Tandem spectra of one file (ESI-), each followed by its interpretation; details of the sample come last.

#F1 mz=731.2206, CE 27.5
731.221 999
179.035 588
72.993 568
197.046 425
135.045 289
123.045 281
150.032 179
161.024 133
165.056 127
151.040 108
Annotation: Formula candidates: C35H39O17- (98% of fragment height); C36H35N4O13- (98% of fragment height). Top candidate: [M-H]- of C35H40O17. Under C35H39O17-: peaks explained: 197.046 C9H9O5-, 179.035 C9H7O4-, 165.056 C9H9O3-, 161.024 C9H5O3-, 151.040 C8H7O3-, 135.045 C8H7O2-, 123.045 C7H7O2-, 72.993 C2HO3-. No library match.

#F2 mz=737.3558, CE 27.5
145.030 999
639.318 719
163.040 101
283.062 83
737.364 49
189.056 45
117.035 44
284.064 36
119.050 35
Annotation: Formula candidates: C41H53O12- (98% of fragment height). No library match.

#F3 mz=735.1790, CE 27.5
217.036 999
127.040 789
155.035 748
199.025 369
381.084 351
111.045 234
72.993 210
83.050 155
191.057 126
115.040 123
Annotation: Tentative composition C33H35O19-. Confidence 0.51.
Peak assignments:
- 72.993 = C2HO3-
- 83.050 = C5H7O-
- 111.045 = C6H7O2-
- 115.040 = C5H7O3-
- 127.040 = C6H7O3-
- 155.035 = C7H7O4-
- 191.057 = C7H11O6-
- 199.025 = C8H7O6-
- 217.036 = C8H9O7-
- 381.084 = C17H17O10-

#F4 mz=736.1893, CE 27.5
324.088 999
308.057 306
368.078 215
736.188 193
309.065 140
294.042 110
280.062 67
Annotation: Formula candidates: C36H34NO16- (100% of fragment height). Top candidate: [M-H]- of C36H35NO16. Under C36H34NO16-: fragments: 368.078 C19H14NO7-, 324.088 C18H14NO5-, 308.057 C17H10NO5-, 280.062 C16H10NO4-. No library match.

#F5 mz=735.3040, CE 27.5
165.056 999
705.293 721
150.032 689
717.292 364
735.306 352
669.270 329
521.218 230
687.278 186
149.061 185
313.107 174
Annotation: Losses from the precursor: CH2O to 705.293. Formula candidates: C41H43N4O9- (95% of fragment height). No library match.

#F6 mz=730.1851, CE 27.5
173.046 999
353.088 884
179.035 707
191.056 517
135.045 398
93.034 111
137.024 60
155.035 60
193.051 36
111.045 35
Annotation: Formula candidates: C30H36NO20- (95% of fragment height). Top candidate: [M-H]- of C30H37NO20. Under C30H36NO20-: fragments: 353.088 C16H17O9-, 191.056 C7H11O6-, 179.035 C9H7O4-, 173.046 C7H9O5-, 155.035 C7H7O4-, 137.024 C7H5O3-, 135.045 C8H7O2-, 93.034 C6H5O-. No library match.

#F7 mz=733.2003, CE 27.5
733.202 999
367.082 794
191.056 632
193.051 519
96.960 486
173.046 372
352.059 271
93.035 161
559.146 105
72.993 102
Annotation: Small ions: 93.035 C6H5O-, 72.993 C2HO3-. Often a marker: 93.035 (phenolate); isomers are possible. No confident formula. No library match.

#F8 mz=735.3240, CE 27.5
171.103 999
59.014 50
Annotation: Tentative composition C37H51O15-. Confidence 0.77.
Peak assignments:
- 59.014 = C2H3O2-
- 171.103 = C9H15O3-

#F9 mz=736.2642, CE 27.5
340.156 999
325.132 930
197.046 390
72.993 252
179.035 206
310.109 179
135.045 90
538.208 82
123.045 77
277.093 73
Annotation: Small ions: 123.045 C7H7O2-, 72.993 C2HO3-. No confident formula. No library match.

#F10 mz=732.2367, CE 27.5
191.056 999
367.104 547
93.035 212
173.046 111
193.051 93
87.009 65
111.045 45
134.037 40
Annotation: Formula candidates: C31H42NO19- (100% of fragment height). Under C31H42NO19-: main product ions: 367.104 C17H19O9-, 193.051 C10H9O4-, 191.056 C7H11O6-, 173.046 C7H9O5-, 111.045 C6H7O2-, 93.035 C6H5O-, 87.009 C3H3O3-. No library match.

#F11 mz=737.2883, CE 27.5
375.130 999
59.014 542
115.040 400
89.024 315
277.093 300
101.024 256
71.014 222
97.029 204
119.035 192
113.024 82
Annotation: Tentative composition C32H49O19-. Confidence 0.72.
Peak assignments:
- 59.014 = C2H3O2-
- 71.014 = C3H3O2-
- 89.024 = C3H5O3-
- 97.029 = C5H5O2-
- 101.024 = C4H5O3-
- 113.024 = C5H5O3-
- 115.040 = C5H7O3-
- 119.035 = C4H7O4-
- 277.093 = C11H17O8-
- 375.130 = C16H23O10-

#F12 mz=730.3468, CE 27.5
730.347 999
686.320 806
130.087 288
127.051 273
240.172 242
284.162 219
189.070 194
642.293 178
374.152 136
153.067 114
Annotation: Small ions: 153.067 C7H9N2O2-, 130.087 C6H12NO2-, 127.051 C5H7N2O2-. Formula candidates: C40H52N5O4S2- (100% of fragment height). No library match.

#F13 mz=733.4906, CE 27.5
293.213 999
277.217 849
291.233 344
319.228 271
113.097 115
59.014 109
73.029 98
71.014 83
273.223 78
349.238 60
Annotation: Formula candidates: C42H69O10- (96% of fragment height). Top candidate: [M-H]- of C42H70O10. Under C42H69O10-: main product ions: 349.238 C21H33O4-, 319.228 C20H31O3-, 293.213 C18H29O3-, 291.233 C19H31O2-, 277.217 C18H29O2-, 273.223 C19H29O-, 113.097 C7H13O-, 73.029 C3H5O2-, 71.014 C3H3O2-, 59.014 C2H3O2-. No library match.

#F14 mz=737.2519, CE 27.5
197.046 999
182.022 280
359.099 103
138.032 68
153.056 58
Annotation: Formula candidates: C31H45O20- (100% of fragment height). Top candidate: [M-H]- of C31H46O20. Under C31H45O20-: assigned ions: 359.099 C15H19O10-, 197.046 C9H9O5-, 153.056 C8H9O3-. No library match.

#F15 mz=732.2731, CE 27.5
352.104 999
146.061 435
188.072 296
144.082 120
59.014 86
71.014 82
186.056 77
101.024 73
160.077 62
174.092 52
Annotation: Formula candidates: C32H46NO18- (100% of fragment height). Under C32H46NO18-: peaks explained: 352.104 C16H18NO8-, 188.072 C11H10NO2-, 186.056 C11H8NO2-, 174.092 C11H12NO-, 160.077 C10H10NO-, 146.061 C9H8NO-, 144.082 C10H10N-, 101.024 C4H5O3-, 71.014 C3H3O2-, 59.014 C2H3O2-. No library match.

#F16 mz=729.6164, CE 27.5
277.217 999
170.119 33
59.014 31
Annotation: Formula candidates: C45H81N2O5- (92% of fragment height). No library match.

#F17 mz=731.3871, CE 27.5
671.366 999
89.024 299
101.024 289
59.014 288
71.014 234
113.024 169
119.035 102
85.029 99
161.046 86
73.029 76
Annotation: Tentative composition C36H59O15-. Confidence 0.58.
Peak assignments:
- 59.014 = C2H3O2-
- 71.014 = C3H3O2-
- 73.029 = C3H5O2-
- 85.029 = C4H5O2-
- 89.024 = C3H5O3-
- 101.024 = C4H5O3-
- 113.024 = C5H5O3-
- 119.035 = C4H7O4-
- 161.046 = C6H9O5-
- 671.366 = C34H55O13- (C2H4O2 lost)

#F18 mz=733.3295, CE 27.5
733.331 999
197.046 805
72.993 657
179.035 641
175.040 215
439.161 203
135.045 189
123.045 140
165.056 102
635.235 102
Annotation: Formula candidates: C34H53O17- (98% of fragment height). Under C34H53O17-: assigned ions: 635.235 C31H39O14-, 439.161 C21H27O10-, 197.046 C9H9O5-, 179.035 C9H7O4-, 175.040 C10H7O3-, 165.056 C9H9O3-, 135.045 C8H7O2-, 123.045 C7H7O2-, 72.993 C2HO3-. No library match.

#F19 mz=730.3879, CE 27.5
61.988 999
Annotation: Formula candidates: C36H62NO10P2- (86% of fragment height). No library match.

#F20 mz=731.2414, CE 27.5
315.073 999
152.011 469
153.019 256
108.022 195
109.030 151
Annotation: Tentative composition C32H43O19-. Confidence 0.52.
Candidates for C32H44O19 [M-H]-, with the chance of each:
- C=CC1C(OC2OC(CO)C(O)C(O)C2O)OC=C(C(=O)OC)C1CC(=O)OCC1OC(Oc2cc(OC)c(OC)c(OC)c2)C(O)C(O)C1O (10%)
- not listed (90%)
Peak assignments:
- 108.022 = C6H4O2-•
- 109.030 = C6H5O2-
- 152.011 = C7H4O4-•
- 153.019 = C7H5O4-
- 315.073 = C13H15O9-

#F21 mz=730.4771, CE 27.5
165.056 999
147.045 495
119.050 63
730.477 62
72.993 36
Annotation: [M-H]- of C39H65N5O8; probably Monomethyl auristatin F, CCC(C)C(C(CC(=O)N1CCCC1C(OC)C(C)C(=O)NC(Cc1ccccc1)C(=O)O)OC)N(C)C(=O)C(NC(=O)C(NC)C(C)C)C(C)C or a near isomer. Confidence 0.70.
Candidates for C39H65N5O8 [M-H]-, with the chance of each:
- Monomethyl auristatin F, CCC(C)C(C(CC(=O)N1CCCC1C(OC)C(C)C(=O)NC(Cc1ccccc1)C(=O)O)OC)N(C)C(=O)C(NC(=O)C(NC)C(C)C)C(C)C (70%)
- not listed (30%)
Peak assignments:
- 119.050 = C8H7O-
- 147.045 = C9H7O2-
- 165.056 = C9H9O3-
- 730.477 = C39H64N5O8- (precursor)

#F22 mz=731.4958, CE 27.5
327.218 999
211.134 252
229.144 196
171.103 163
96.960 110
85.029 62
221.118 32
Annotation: Small ions: 171.103 C9H15O3-, 85.029 C4H5O2-. Formula candidates: C40H67N4O8- (83% of fragment height). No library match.

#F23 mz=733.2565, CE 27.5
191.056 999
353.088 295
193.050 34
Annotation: Tentative composition C32H45O19-. Confidence 0.71.
Peak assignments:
- 191.056 = C7H11O6-
- 353.088 = C16H17O9-

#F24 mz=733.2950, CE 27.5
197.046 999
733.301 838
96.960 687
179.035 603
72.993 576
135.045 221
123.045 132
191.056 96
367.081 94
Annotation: Small ions: 123.045 C7H7O2-, 72.993 C2HO3-. No confident formula. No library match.

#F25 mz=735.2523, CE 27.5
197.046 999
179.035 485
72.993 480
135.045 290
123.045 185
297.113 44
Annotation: Formula candidates: C35H43O17- (95% of fragment height); C32H47O17S- (95% of fragment height). Top candidate: [M-H]- of C35H44O17. Under C35H43O17-: assigned ions: 297.113 C18H17O4-, 197.046 C9H9O5-, 179.035 C9H7O4-, 135.045 C8H7O2-, 123.045 C7H7O2-, 72.993 C2HO3-. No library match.

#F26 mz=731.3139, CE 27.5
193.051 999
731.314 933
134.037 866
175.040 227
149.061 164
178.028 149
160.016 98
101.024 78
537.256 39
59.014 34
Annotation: Formula candidates: C34H51O17- (90% of fragment height). Top candidate: [M-H]- of C34H52O17. Under C34H51O17-: main product ions: 193.051 C10H9O4-, 175.040 C10H7O3-, 149.061 C9H9O2-, 101.024 C4H5O3-. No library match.

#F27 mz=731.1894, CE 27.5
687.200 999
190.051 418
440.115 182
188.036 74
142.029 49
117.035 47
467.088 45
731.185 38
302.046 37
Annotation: Losses from the precursor: CO2 to 687.200. Formula candidates: C40H31N2O12- (100% of fragment height). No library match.

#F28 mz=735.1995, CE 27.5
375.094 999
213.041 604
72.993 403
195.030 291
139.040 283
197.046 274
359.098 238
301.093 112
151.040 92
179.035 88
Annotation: Formula candidates: C30H39O21- (100% of fragment height); C41H36O11P- (100% of fragment height). Top candidate: [M-H]- of C30H40O21. Under C30H39O21-: main product ions: 375.094 C15H19O11-, 359.098 C15H19O10-, 301.093 C13H17O8-, 213.041 C9H9O6-, 197.046 C9H9O5-, 195.030 C9H7O5-, 179.035 C9H7O4-, 151.040 C8H7O3-, 139.040 C7H7O3-, 72.993 C2HO3-. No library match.

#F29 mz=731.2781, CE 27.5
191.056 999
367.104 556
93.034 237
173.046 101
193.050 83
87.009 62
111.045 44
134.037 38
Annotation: Formula candidates: C33H47O18- (100% of fragment height). Top candidate: [M-H]- of C33H48O18. Under C33H47O18-: fragments: 367.104 C17H19O9-, 193.050 C10H9O4-, 191.056 C7H11O6-, 173.046 C7H9O5-, 111.045 C6H7O2-, 93.034 C6H5O-, 87.009 C3H3O3-. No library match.

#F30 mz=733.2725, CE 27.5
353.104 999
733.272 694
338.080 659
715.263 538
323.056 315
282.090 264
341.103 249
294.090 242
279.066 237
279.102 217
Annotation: Tentative composition C36H45O16-. Confidence 0.60.
Peak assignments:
- 279.066 = C17H11O4-
- 279.102 = C18H15O3-
- 282.090 = C17H14O4-•
- 294.090 = C18H14O4-•
- 323.056 = C18H11O6-
- 338.080 = C19H14O6-•
- 341.103 = C19H17O6-
- 353.104 = C20H17O6-
- 715.263 = C36H43O15- (H2O lost)
- 733.272 = C36H45O16- (precursor)

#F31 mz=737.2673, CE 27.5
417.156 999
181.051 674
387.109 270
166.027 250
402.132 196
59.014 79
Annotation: Tentative composition C35H45O17-. Confidence 0.79.
Peak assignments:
- 59.014 = C2H3O2-
- 166.027 = C8H6O4-•
- 181.051 = C9H9O4-
- 387.109 = C20H19O8-
- 402.132 = C21H22O8-•
- 417.156 = C22H25O8-

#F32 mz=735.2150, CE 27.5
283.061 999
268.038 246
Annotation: Tentative composition C34H39O18-. Confidence 0.85.
Peak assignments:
- 268.038 = C15H8O5-•
- 283.061 = C16H11O5-

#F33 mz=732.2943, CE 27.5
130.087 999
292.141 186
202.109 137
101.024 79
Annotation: Formula candidates: C29H50NO20- (100% of fragment height); C40H47NO10P- (100% of fragment height). Under C29H50NO20-: peaks explained: 292.141 C12H22NO7-, 202.109 C9H16NO4-, 130.087 C6H12NO2-, 101.024 C4H5O3-. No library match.

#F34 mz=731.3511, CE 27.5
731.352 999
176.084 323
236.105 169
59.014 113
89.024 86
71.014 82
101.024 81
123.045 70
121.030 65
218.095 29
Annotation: Small ions: 123.045 C7H7O2-, 101.024 C4H5O3-, 89.024 C3H5O3-, 71.014 C3H3O2-, 59.014 C2H3O2-. Often a marker: 89.024 (lactate); isomers are possible. Formula candidates: C35H55O16- (95% of fragment height). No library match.

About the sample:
Study organism: Coptis chinensis
Mass spectrometer: Q Exactive
Project: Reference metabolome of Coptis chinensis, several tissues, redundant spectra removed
